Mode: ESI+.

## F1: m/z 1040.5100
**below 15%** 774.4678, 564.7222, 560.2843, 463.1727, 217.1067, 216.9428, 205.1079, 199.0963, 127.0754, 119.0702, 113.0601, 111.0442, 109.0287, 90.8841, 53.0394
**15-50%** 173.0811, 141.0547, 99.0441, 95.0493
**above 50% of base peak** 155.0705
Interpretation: Small ions: 155.0705 C8H11O3+, 141.0547 C7H9O3+, 127.0754 C7H11O2+, 113.0601 C6H9O2+, 111.0442 C6H7O2+, 109.0287 C6H5O2+, 99.0441 C5H7O2+, 95.0493 C6H7O+. Retention 5.7 min.

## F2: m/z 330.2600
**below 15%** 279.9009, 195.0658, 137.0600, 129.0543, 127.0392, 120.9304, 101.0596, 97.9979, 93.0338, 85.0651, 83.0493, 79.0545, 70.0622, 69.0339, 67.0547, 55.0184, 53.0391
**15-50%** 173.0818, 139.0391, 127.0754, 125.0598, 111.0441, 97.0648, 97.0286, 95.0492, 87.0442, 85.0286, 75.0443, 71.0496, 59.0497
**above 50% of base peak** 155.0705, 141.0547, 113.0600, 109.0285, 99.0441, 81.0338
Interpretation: Small ions: 127.0754 C7H11O2+, 127.0392 C6H7O3+, 125.0598 C7H9O2+, 113.0600 C6H9O2+, 111.0441 C6H7O2+, 109.0285 C6H5O2+, 99.0441 C5H7O2+, 97.0648 C6H9O+, 97.0286 C5H5O2+, 95.0492 C6H7O+, 93.0338 C6H5O+, 87.0442 C4H7O2+, 85.0651 C5H9O+, 85.0286 C4H5O2+, 81.0338 C5H5O+, 79.0545 C6H7+, 75.0443 C3H7O2+, 71.0496 C4H7O+, 67.0547 C5H7+, 59.0497 C3H7O+, 55.0184 C3H3O+, 53.0391 C4H5+. Retention 5.7 min.

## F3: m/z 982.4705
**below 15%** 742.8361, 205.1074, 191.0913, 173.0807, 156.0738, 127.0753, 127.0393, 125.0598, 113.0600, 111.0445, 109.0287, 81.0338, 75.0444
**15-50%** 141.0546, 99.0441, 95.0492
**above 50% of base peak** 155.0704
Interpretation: Small ions: 155.0704 C8H11O3+, 141.0546 C7H9O3+, 127.0753 C7H11O2+, 127.0393 C6H7O3+, 125.0598 C7H9O2+, 111.0445 C6H7O2+, 109.0287 C6H5O2+, 99.0441 C5H7O2+, 95.0492 C6H7O+, 81.0338 C5H5O+. Retention 5.7 min.

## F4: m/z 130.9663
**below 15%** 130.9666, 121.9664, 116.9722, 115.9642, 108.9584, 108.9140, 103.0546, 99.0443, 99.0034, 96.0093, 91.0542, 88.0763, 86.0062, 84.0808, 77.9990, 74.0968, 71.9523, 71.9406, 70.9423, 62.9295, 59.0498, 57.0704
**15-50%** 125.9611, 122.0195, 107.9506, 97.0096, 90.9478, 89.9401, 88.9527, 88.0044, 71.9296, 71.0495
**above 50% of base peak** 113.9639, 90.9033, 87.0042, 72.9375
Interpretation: Likely iron adduct ion: FeC2H5NO2+. Confidence 0.97. Retention 5.7 min.

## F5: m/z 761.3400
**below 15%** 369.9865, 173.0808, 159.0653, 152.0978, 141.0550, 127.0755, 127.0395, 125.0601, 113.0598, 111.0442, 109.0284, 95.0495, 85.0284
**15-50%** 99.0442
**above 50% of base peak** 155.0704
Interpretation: Small ions: 155.0704 C8H11O3+, 141.0550 C7H9O3+, 127.0755 C7H11O2+, 125.0601 C7H9O2+, 111.0442 C6H7O2+, 99.0442 C5H7O2+, 95.0495 C6H7O+, 85.0284 C4H5O2+. Retention 5.7 min.

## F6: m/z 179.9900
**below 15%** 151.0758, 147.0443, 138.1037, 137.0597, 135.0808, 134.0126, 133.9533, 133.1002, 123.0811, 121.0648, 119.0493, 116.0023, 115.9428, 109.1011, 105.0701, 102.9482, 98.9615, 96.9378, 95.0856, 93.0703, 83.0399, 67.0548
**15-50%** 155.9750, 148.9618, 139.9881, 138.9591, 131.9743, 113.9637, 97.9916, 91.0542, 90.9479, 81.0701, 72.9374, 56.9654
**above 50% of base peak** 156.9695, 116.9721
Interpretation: Reads as inorganic or metal-containing ion. Confidence 0.80. Retention 5.7 min.

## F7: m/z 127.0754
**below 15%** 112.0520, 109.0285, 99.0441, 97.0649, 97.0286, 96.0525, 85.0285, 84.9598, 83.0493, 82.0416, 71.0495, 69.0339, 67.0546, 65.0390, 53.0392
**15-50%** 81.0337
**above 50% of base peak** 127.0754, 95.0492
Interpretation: C7H11O2+; most likely C7H10O2 as [M+H]+. No structure assigned. Confidence 0.75. Retention 5.7 min.
Fragment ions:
  53.0392: C4H5+ (loss of C3H6O2)
  65.0390: C5H5+ (loss of C2H6O2)
  67.0546: C5H7+ (loss of C2H4O2)
  71.0495: C4H7O+ (loss of C3H4O)
  81.0337: C5H5O+ (loss of C2H6O)
  95.0492: C6H7O+ (loss of CH4O)
  97.0649: C6H9O+ (loss of CH2O)
  127.0754: C7H11O2+ precursor

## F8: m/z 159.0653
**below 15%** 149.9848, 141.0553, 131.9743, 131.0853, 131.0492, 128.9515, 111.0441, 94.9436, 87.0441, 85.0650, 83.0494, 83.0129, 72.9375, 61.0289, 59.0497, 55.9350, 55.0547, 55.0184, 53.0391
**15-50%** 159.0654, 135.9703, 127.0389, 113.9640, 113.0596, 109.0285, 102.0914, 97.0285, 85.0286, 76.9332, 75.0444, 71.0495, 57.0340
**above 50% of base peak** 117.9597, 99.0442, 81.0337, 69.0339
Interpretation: C7H11O4+; most likely C7H10O4 as [M+H]+. No structure assigned. Confidence 0.75. Retention 5.7 min.
Fragment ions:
  53.0391: C4H5+
  55.0184: C3H3O+
  55.0547: C4H7+
  57.0340: C3H5O+
  59.0497: C3H7O+
  61.0289: C2H5O2+ (loss of C5H6O2)
  69.0339: C4H5O+ (loss of C3H6O3)
  71.0495: C4H7O+ (loss of C3H4O3)
  75.0444: C3H7O2+ (loss of C4H4O2)
  81.0337: C5H5O+ (loss of C2H6O3)
  83.0129: C4H3O2+ (loss of C3H8O2)
  83.0494: C5H7O+ (loss of C2H4O3)
  85.0286: C4H5O2+ (loss of C3H6O2)
  85.0650: C5H9O+ (loss of C2H2O3)
  87.0441: C4H7O2+ (loss of C3H4O2)
  97.0285: C5H5O2+ (loss of C2H6O2)
  99.0442: C5H7O2+ (loss of C2H4O2)
  109.0285: C6H5O2+ (loss of CH6O2)
  111.0441: C6H7O2+ (loss of CH4O2)
  113.0596: C6H9O2+ (loss of CH2O2)
  127.0389: C6H7O3+ (loss of CH4O)
  141.0553: C7H9O3+ (loss of H2O)
  159.0654: C7H11O4+ precursor

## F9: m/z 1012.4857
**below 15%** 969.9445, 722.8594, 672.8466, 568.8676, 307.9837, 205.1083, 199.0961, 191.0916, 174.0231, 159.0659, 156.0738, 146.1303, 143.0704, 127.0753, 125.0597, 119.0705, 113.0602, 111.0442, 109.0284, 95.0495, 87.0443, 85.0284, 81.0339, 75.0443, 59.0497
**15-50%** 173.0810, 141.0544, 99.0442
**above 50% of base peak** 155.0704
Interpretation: Small ions: 155.0704 C8H11O3+, 127.0753 C7H11O2+, 125.0597 C7H9O2+, 111.0442 C6H7O2+, 99.0442 C5H7O2+, 95.0495 C6H7O+, 81.0339 C5H5O+. Retention 5.7 min.

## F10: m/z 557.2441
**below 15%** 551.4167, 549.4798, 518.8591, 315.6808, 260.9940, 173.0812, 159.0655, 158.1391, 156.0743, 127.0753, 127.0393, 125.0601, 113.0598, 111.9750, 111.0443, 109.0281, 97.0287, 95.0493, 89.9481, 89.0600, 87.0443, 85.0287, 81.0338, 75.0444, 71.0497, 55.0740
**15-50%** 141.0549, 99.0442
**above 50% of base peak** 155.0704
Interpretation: C23H41O15+; most likely C23H40O15 as [M+H]+. No structure assigned. Confidence 0.71. Retention 5.8 min.
Fragment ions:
  75.0444: C3H7O2+
  81.0338: C5H5O+
  85.0287: C4H5O2+
  95.0493: C6H7O+
  99.0442: C5H7O2+
  109.0281: C6H5O2+
  113.0598: C6H9O2+
  125.0601: C7H9O2+
  127.0393: C6H7O3+
  127.0753: C7H11O2+
  141.0549: C7H9O3+
  155.0704: C8H11O3+
  159.0655: C7H11O4+
  173.0812: C8H13O4+

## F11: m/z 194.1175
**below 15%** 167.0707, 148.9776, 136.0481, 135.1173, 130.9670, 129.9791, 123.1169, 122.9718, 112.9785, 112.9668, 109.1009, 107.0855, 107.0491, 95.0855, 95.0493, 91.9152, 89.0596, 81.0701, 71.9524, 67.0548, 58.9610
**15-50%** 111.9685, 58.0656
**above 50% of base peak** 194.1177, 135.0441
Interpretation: Tentatively (4-carboxyphenyl)methyl-trimethylazanium, C[N+](C)(C)Cc1ccc(C(=O)O)cc1 (C11H16NO2, [M]+). Confidence 0.50. Retention 5.8 min.
Ranked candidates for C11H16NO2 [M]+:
  0.50 (4-carboxyphenyl)methyl-trimethylazanium, C[N+](C)(C)Cc1ccc(C(=O)O)cc1
  0.50 something else
Fragment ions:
  58.0656: C3H8N+
  95.0855: C7H11+ (loss of C4H5NO2)
  107.0491: C7H7O+ (loss of C4H9NO)
  135.0441: C8H7O2+ (loss of C3H9N)
  194.1177: C11H16NO2+ precursor

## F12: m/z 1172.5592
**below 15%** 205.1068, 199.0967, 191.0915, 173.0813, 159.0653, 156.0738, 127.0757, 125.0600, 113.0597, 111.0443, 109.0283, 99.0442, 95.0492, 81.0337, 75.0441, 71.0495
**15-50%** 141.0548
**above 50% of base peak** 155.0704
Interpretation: Small ions: 173.0813 C8H13O4+, 155.0704 C8H11O3+, 141.0548 C7H9O3+, 127.0757 C7H11O2+, 125.0600 C7H9O2+, 111.0443 C6H7O2+, 109.0283 C6H5O2+, 99.0442 C5H7O2+, 95.0492 C6H7O+, 81.0337 C5H5O+. Retention 5.8 min.

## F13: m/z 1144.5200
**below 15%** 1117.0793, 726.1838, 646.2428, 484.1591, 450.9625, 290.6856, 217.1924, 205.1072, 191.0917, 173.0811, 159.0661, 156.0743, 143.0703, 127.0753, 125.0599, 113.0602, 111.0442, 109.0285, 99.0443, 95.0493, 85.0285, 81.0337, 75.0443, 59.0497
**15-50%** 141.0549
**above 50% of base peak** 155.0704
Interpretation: Ion formula probably C54H82NO25+. This ion alone may not settle the call. Confidence 0.65. Retention 5.8 min.
Fragment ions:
  81.0337: C5H5O+
  95.0493: C6H7O+
  99.0443: C5H7O2+
  109.0285: C6H5O2+
  111.0442: C6H7O2+
  125.0599: C7H9O2+
  141.0549: C7H9O3+
  155.0704: C8H11O3+
  173.0811: C8H13O4+

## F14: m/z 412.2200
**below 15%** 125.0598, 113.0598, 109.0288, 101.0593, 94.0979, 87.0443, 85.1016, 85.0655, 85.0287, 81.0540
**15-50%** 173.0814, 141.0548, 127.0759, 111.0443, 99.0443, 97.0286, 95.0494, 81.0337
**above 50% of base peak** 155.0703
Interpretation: C17H34NO10+; most likely C17H30O10 as [M+NH4]+. No structure assigned. Confidence 0.86. Retention 5.8 min.
Fragment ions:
  81.0337: C5H5O+
  85.0287: C4H5O2+
  85.0655: C5H9O+
  85.1016: C6H13+
  87.0443: C4H7O2+
  95.0494: C6H7O+
  97.0286: C5H5O2+
  99.0443: C5H7O2+
  101.0593: C5H9O2+
  109.0288: C6H5O2+
  111.0443: C6H7O2+
  113.0598: C6H9O2+
  125.0598: C7H9O2+
  127.0759: C7H11O2+
  141.0548: C7H9O3+
  155.0703: C8H11O3+
  173.0814: C8H13O4+

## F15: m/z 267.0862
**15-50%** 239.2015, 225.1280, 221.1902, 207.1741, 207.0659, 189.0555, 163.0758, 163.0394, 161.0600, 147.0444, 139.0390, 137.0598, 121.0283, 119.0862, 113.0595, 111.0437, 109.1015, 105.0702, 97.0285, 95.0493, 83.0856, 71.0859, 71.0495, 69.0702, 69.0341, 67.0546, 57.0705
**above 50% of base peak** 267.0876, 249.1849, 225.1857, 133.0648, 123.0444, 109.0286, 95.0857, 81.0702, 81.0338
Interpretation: Ion formula probably C13H15O6+. This ion alone may not settle the call. Confidence 0.52. Retention 5.8 min.
Fragment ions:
  57.0705: C4H9+
  67.0546: C5H7+
  69.0341: C4H5O+
  69.0702: C5H9+
  71.0495: C4H7O+
  71.0859: C5H11+
  81.0338: C5H5O+
  81.0702: C6H9+
  83.0856: C6H11+
  95.0493: C6H7O+
  95.0857: C7H11+
  97.0285: C5H5O2+
  105.0702: C8H9+
  109.0286: C6H5O2+
  111.0437: C6H7O2+
  113.0595: C6H9O2+
  119.0862: C9H11+
  121.0283: C7H5O2+
  123.0444: C7H7O2+
  133.0648: C9H9O+
  137.0598: C8H9O2+
  139.0390: C7H7O3+
  147.0444: C9H7O2+
  161.0600: C10H9O2+
  163.0394: C9H7O3+
  163.0758: C10H11O2+
  189.0555: C11H9O3+ (loss of C2H6O3)
  207.0659: C11H11O4+ (loss of C2H4O2)
  267.0876: C13H15O6+ precursor

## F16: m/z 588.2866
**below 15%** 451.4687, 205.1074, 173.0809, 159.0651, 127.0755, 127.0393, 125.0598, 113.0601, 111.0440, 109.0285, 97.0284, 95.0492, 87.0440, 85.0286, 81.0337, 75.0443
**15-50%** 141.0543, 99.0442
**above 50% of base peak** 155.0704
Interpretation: Ion formula probably C24H46NO15+. Confidence 0.67. Retention 5.8 min.
Fragment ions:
  81.0337: C5H5O+
  85.0286: C4H5O2+
  95.0492: C6H7O+
  97.0284: C5H5O2+
  99.0442: C5H7O2+
  109.0285: C6H5O2+
  111.0440: C6H7O2+
  125.0598: C7H9O2+
  127.0755: C7H11O2+
  141.0543: C7H9O3+
  155.0704: C8H11O3+
  173.0809: C8H13O4+

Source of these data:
Sample origin: Homo sapiens
MS platform: Q Exactive
This injection: extract: 80% methanol; time: waking; material: saliva
Study: SEED - Saliva Dataset
Accession: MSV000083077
